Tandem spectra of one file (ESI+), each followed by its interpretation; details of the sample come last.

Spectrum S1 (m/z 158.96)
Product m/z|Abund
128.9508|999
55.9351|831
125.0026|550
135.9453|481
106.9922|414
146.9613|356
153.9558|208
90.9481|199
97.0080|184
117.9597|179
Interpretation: Likely inorganic or metal-containing ion. (p = 0.80). RT 2.9 min.

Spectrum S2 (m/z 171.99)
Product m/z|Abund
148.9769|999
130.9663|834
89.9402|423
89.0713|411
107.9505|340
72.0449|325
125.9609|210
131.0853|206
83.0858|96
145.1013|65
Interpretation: Likely inorganic or metal-containing ion. (p = 0.80). RT 3.0 min.

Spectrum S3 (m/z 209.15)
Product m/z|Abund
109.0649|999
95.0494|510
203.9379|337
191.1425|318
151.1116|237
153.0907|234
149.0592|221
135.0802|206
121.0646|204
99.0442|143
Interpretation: Low-mass fragments fit 135.0802 C9H11O+. RT 3.0 min.

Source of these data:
Organism: Euphorbiaceae
Instrument: Q-Exactive Plus
Preparation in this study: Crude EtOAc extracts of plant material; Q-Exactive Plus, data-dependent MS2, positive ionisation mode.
Method: Q-Exactive Plus, ddMS2, positive mode
Setting: New Caledonia
Extract: ethyl acetate
Material: plant crude extract
Data set: New Caledonian Euphorbiaceae part1
Repository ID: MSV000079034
